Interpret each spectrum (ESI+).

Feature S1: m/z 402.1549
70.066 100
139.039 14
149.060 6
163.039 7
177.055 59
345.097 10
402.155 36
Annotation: Best ion formula, uncertain: C21H24NO7+. Energy setting: 27.5.
Peaks:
  402.155 = precursor
  345.097 = C18H17O7+ (loss of C3H7N)
  177.055 = C10H9O3+
  163.039 = C9H7O3+
  149.060 = C9H9O2+
  139.039 = C7H7O3+
  70.066 = C4H8N+
Possible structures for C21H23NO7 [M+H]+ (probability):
  Oc1cc(C2Oc3c(c(O)cc(O)c3C3CCN3C3CC3)CC2O)cc(O)c1O (in silico): 11%
  none of these: 89%

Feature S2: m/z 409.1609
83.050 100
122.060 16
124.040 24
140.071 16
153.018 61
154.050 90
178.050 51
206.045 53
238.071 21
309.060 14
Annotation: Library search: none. No formula scored well. Low-mass fragments fit 154.050 C7H8NO3+, 140.071 C7H10NO2+, 124.040 C6H6NO2+, 122.060 C7H8NO+. Energy setting: 27.5.

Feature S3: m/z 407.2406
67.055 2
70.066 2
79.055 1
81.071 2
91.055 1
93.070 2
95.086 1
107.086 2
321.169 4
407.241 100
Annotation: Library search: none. No formula scored well. Low-mass fragments fit 107.086 C8H11+, 95.086 C7H11+, 93.070 C7H9+, 91.055 C7H7+, 81.071 C6H9+, 79.055 C6H7+. Often a marker: 91.055 (benzyl or tropylium); isomers are possible. Energy setting: 27.5.

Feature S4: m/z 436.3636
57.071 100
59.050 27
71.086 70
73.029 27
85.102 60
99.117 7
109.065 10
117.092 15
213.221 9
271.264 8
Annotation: C23H50NO6+; most likely C23H46O6 as [M+NH4]+. No structure assigned. Energy setting: 27.5.
Peaks:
  271.264 = C17H35O2+ (loss of C6H15NO4)
  213.221 = C14H29O+
  117.092 = C6H13O2+
  109.065 = C7H9O+
  99.117 = C7H15+
  85.102 = C6H13+
  73.029 = C3H5O2+
  71.086 = C5H11+
  59.050 = C3H7O+
  57.071 = C4H9+

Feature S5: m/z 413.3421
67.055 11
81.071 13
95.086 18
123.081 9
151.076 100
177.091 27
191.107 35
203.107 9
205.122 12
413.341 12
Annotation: Tentatively CC(C)=CCCC(C)CCCC(C)=CCCC1(C)CCc2cc(O)c(C)c(C)c2O1 or a related isomer (C28H44O2, [M+H]+). Energy setting: 27.5.
Peaks:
  413.341 = precursor
  205.122 = C13H17O2+
  203.107 = C13H15O2+
  191.107 = C12H15O2+
  177.091 = C11H13O2+
  151.076 = C9H11O2+
  123.081 = C8H11O+
  95.086 = C7H11+
  81.071 = C6H9+
  67.055 = C5H7+
Possible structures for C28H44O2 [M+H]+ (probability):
  CC(C)=CCCC(C)CCCC(C)=CCCC1(C)CCc2cc(O)c(C)c(C)c2O1: 37%
  CC(=CCCC1(C)CCc2c(C)c(O)cc(C)c2O1)CCC=C(C)CCCC(C)C: 20%
  C=CC(C(C)CCC=C(C)CCCC(C)C)C1(C)CCc2c(C)c(O)cc(C)c2O1: 3%
  none of these: 40%

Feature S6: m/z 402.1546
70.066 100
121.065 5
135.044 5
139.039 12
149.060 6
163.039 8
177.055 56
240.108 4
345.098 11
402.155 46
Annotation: Best ion formula, uncertain: C21H24NO7+. Energy setting: 27.5.
Peaks:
  402.155 = precursor
  345.098 = C18H17O7+ (loss of C3H7N)
  177.055 = C10H9O3+
  163.039 = C9H7O3+
  149.060 = C9H9O2+
  139.039 = C7H7O3+
  135.044 = C8H7O2+
  121.065 = C8H9O+
  70.066 = C4H8N+
Possible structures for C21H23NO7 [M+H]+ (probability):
  Oc1cc(C2Oc3c(c(O)cc(O)c3C3CCN3C3CC3)CC2O)cc(O)c1O (in silico): 11%
  none of these: 89%

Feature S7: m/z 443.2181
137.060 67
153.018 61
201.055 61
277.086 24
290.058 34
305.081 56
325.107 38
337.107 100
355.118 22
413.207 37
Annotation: Best ion formula, uncertain: C24H31N2O6+. Energy setting: 27.5.
Peaks:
  413.207 = C23H29N2O5+ (loss of CH2O)
  355.118 = C20H19O6+ (loss of C4H12N2)
  325.107 = C19H17O5+ (loss of C5H14N2O)
  201.055 = C12H9O3+
  153.018 = C7H5O4+
  137.060 = C8H9O2+

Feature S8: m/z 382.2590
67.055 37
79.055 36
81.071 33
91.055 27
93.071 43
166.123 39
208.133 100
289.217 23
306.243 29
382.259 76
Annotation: Best ion formula, uncertain: C21H36NO5+. Energy setting: 27.5.
Peaks:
  382.259 = precursor
  306.243 = C19H32NO2+ (loss of C2H4O3)
  289.217 = C19H29O2+ (loss of C2H7NO3)
  208.133 = C12H18NO2+ (loss of C9H18O3)
  166.123 = C10H16NO+
  93.071 = C7H9+
  91.055 = C7H7+
  81.071 = C6H9+
  79.055 = C6H7+
  67.055 = C5H7+

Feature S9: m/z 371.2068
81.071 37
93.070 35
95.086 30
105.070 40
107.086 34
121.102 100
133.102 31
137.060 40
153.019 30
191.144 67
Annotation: C19H31O7+; most likely C19H30O7 as [M+H]+. No structure assigned. Energy setting: 27.5.
Peaks:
  191.144 = C13H19O+ (loss of C6H12O6)
  153.019 = C7H5O4+
  137.060 = C8H9O2+
  133.102 = C10H13+
  121.102 = C9H13+
  107.086 = C8H11+
  105.070 = C8H9+
  95.086 = C7H11+
  93.070 = C7H9+
  81.071 = C6H9+

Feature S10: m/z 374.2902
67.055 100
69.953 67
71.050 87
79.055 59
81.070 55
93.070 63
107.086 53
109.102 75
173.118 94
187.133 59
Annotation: C20H40NO5+; most likely C20H36O5 as [M+NH4]+. No structure assigned. Energy setting: 27.5.
Peaks:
  187.133 = C10H19O3+ (loss of C10H21NO2)
  173.118 = C9H17O3+
  109.102 = C8H13+
  107.086 = C8H11+
  93.070 = C7H9+
  81.070 = C6H9+
  79.055 = C6H7+
  71.050 = C4H7O+
  67.055 = C5H7+

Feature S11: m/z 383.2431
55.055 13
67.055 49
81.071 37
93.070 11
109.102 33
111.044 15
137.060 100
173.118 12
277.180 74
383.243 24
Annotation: C21H35O6+; most likely C21H34O6 as [M+H]+. No structure assigned. Energy setting: 27.5.
Peaks:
  383.243 = precursor
  277.180 = C17H25O3+ (loss of C4H10O3)
  173.118 = C9H17O3+
  137.060 = C8H9O2+
  111.044 = C6H7O2+
  109.102 = C8H13+
  93.070 = C7H9+
  81.071 = C6H9+
  67.055 = C5H7+
  55.055 = C4H7+

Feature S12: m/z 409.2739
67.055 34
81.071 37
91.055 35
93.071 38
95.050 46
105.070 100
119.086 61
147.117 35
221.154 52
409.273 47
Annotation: C27H37O3+; most likely C27H36O3 as [M+H]+. No structure assigned. Energy setting: 27.5.
Peaks:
  409.273 = precursor
  221.154 = C14H21O2+ (loss of C13H16O)
  147.117 = C11H15+
  119.086 = C9H11+
  105.070 = C8H9+
  95.050 = C6H7O+
  93.071 = C7H9+
  91.055 = C7H7+
  81.071 = C6H9+
  67.055 = C5H7+
Possible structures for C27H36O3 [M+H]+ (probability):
  Apo-10'-violaxanthal, CC(C=CC=O)=CC=CC=C(C)C=CC=C(C)C=CC12OC1(C)CC(O)CC2(C)C: 23%
  CC(C=CC=O)=CC=CC=C(C)C=CC=C(C)C1C=C2C(C)(C)CC(O)CC2(C)O1 (in silico): 5%
  CC(=O)CCCC(C)(C)C(=O)C=CC(C)=CC=CC(C)=CC=CC=C(C)C=CC=O: 3%
  none of these: 69%

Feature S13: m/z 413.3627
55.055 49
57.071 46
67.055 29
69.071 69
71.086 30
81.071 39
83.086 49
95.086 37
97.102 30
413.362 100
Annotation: Composition C25H49O4+; not identified further. Energy setting: 27.5.
Peaks:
  413.362 = precursor
  97.102 = C7H13+
  95.086 = C7H11+
  83.086 = C6H11+
  81.071 = C6H9+
  71.086 = C5H11+
  69.071 = C5H9+
  67.055 = C5H7+
  57.071 = C4H9+
  55.055 = C4H7+

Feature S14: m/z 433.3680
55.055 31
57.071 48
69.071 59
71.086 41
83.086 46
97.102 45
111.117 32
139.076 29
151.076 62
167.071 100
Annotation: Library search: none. No formula scored well. Low-mass fragments fit 167.071 C9H11O3+, 139.076 C8H11O2+, 111.117 C8H15+, 97.102 C7H13+. Energy setting: 27.5.

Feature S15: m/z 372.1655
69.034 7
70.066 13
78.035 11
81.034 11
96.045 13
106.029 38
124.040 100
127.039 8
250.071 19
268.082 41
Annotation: Best ion formula, uncertain: C17H26NO8+. Energy setting: 27.5.
Peaks:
  268.082 = C12H14NO6+ (loss of C5H12O2)
  127.039 = C6H7O3+
  124.040 = C6H6NO2+
  106.029 = C6H4NO+
  96.045 = C5H6NO+
  81.034 = C5H5O+
  78.035 = C5H4N+
  70.066 = C4H8N+
  69.034 = C4H5O+

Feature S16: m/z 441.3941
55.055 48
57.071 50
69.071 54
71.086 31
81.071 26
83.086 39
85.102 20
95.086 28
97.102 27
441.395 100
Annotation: A weak lead: MG 24:1, C27H52O4, [M+H]+. Energy setting: 27.5.
Peaks:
  441.395 = precursor
  97.102 = C7H13+
  95.086 = C7H11+
  85.102 = C6H13+
  83.086 = C6H11+
  81.071 = C6H9+
  71.086 = C5H11+
  69.071 = C5H9+
  57.071 = C4H9+
  55.055 = C4H7+

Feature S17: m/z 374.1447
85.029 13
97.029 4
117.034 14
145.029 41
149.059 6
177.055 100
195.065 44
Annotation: Tentatively COc1cc(C=CC(=O)O)ccc1OC1OC(CO)C(O)C(O)C1O or a related isomer (C16H20O9, [M+NH4]+). Energy setting: 27.5.
Peaks:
  195.065 = C10H11O4+ (loss of C6H13NO5)
  177.055 = C10H9O3+ (loss of C6H15NO6)
  149.059 = C9H9O2+
  145.029 = C9H5O2+
  117.034 = C8H5O+
  97.029 = C5H5O2+
  85.029 = C4H5O2+
Possible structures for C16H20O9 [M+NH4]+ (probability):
  COc1cc(C=CC(=O)O)ccc1OC1OC(CO)C(O)C(O)C1O: 60%
  Feruloyl Hexoside, COc1cc(C=CC(=O)OC2OC(CO)C(O)C(O)C2O)ccc1O: 12%
  none of these: 28%

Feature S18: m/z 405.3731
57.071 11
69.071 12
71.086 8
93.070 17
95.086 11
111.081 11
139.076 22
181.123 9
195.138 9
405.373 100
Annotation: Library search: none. No formula scored well. Low-mass fragments fit 139.076 C8H11O2+, 111.081 C7H11O+, 95.086 C7H11+, 93.070 C7H9+. Energy setting: 27.5.

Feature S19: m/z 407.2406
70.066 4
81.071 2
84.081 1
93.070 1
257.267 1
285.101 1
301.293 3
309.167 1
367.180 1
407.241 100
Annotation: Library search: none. No formula scored well. Low-mass fragments fit 93.070 C7H9+, 84.081 C5H10N+. Often a marker: 84.081 (lysine or pipecolate immonium); isomers are possible. Energy setting: 27.5.

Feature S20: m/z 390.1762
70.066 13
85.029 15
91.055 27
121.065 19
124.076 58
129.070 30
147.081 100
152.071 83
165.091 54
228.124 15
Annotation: Best ion formula, uncertain: C17H28NO9+. Energy setting: 27.5.
Peaks:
  228.124 = C11H18NO4+ (loss of C6H10O5)
  165.091 = C10H13O2+
  152.071 = C8H10NO2+
  147.081 = C10H11O+
  129.070 = C10H9+
  121.065 = C8H9O+
  91.055 = C7H7+
  85.029 = C4H5O2+

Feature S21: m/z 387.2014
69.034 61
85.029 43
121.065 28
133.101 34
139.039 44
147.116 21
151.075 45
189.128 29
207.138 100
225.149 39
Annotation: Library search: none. No formula scored well. Losses from the precursor: C6H10O5 to 225.149, C6H12O6 to 207.138. Low-mass fragments fit 139.039 C7H7O3+, 133.101 C10H13+, 121.065 C8H9O+, 85.029 C4H5O2+. Energy setting: 27.5.

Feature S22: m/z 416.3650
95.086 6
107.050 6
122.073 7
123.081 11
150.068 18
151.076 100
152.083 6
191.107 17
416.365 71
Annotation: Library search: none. No formula scored well. Low-mass fragments fit 151.076 C9H11O2+, 123.081 C8H11O+, 107.050 C7H7O+, 95.086 C7H11+. Energy setting: 27.5.

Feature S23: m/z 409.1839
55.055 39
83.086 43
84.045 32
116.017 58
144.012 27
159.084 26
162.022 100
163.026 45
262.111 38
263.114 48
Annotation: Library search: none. No formula scored well. Energy setting: 27.5.

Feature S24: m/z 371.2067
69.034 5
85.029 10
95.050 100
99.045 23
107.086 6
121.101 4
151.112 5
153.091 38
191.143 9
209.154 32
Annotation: C19H31O7+; most likely C19H30O7 as [M+H]+. No structure assigned. Energy setting: 27.5.
Peaks:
  209.154 = C13H21O2+ (loss of C6H10O5)
  191.143 = C13H19O+ (loss of C6H12O6)
  153.091 = C9H13O2+
  151.112 = C10H15O+
  121.101 = C9H13+
  107.086 = C8H11+
  99.045 = C5H7O2+
  95.050 = C6H7O+
  85.029 = C4H5O2+
  69.034 = C4H5O+

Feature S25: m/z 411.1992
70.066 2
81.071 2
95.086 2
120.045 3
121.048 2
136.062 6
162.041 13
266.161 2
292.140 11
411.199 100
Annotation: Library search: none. No formula scored well. Low-mass fragments fit 162.041 C6H4N5O+, 136.062 C5H6N5+, 95.086 C7H11+. Often a marker: 136.062 (protonated adenine); isomers are possible. Energy setting: 27.5.

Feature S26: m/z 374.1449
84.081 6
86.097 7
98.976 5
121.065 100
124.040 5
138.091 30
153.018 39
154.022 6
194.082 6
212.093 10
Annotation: C16H24NO9+; most likely C16H23NO9 as [M+H]+. No structure assigned. Energy setting: 27.5.
Peaks:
  212.093 = C10H14NO4+ (loss of C6H10O5)
  194.082 = C10H12NO3+ (loss of C6H12O6)
  153.018 = C7H5O4+
  138.091 = C8H12NO+
  124.040 = C6H6NO2+
  121.065 = C8H9O+
  86.097 = C5H12N+
  84.081 = C5H10N+

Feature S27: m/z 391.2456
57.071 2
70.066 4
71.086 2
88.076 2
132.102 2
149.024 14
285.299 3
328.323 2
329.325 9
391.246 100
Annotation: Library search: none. No formula scored well. Low-mass fragments fit 132.102 C6H14NO2+, 88.076 C4H10NO+. Energy setting: 27.5.

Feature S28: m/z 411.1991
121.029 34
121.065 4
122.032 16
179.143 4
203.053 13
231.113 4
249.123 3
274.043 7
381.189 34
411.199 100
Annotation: Best ion formula, uncertain: C19H32NaO8+. Energy setting: 27.5.
Peaks:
  411.199 = precursor
  381.189 = C18H30NaO7+ (loss of CH2O)
  203.053 = C6H12NaO6+
  179.143 = C12H19O+
  121.065 = C8H9O+
  121.029 = C7H5O2+
Possible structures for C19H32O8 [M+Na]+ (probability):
  Phlomuroside, CC(C=CC12OC1(C)CC(O)CC2(C)C)OC1OC(CO)C(O)C(O)C1O: 15%
  5a,6a-Epoxy-7E-megastigmene-3a,9e-diol 3-glucoside, CC(O)C=CC12OC1(C)CC(OC1OC(CO)C(O)C(O)C1O)CC2(C)C: 6%
  Ascleposide E, CC(=O)CCC1C2(C)COC1(C)CC(OC1OC(CO)C(O)C(O)C1O)C2: 4%
  none of these: 75%

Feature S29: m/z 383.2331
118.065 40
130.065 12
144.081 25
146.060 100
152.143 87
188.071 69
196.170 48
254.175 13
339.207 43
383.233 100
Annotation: C23H31N2O3+; most likely C23H30N2O3 as [M+H]+. No structure assigned. Energy setting: 27.5.
Peaks:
  383.233 = precursor
  339.207 = C21H27N2O2+ (loss of C2H4O)
  254.175 = C14H24NO3+ (loss of C9H7N)
  196.170 = C12H22NO+ (loss of C11H9NO2)
  188.071 = C11H10NO2+ (loss of C12H21NO)
  152.143 = C10H18N+
  146.060 = C9H8NO+
  144.081 = C10H10N+
  130.065 = C9H8N+
  118.065 = C8H8N+

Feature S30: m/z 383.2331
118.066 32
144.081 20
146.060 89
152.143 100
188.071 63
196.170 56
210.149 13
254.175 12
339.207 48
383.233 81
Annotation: C23H31N2O3+; most likely C23H30N2O3 as [M+H]+. No structure assigned. Energy setting: 27.5.
Peaks:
  383.233 = precursor
  339.207 = C21H27N2O2+ (loss of C2H4O)
  254.175 = C14H24NO3+ (loss of C9H7N)
  210.149 = C12H20NO2+ (loss of C11H11NO)
  196.170 = C12H22NO+ (loss of C11H9NO2)
  188.071 = C11H10NO2+ (loss of C12H21NO)
  152.143 = C10H18N+
  146.060 = C9H8NO+
  144.081 = C10H10N+
  118.066 = C8H8N+

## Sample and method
Study organism: Calliandra haematocephala
Acquired on: Q Exactive
Title: Reference metabolome of Calliandra haematocephala, several tissues, redundant spectra removed
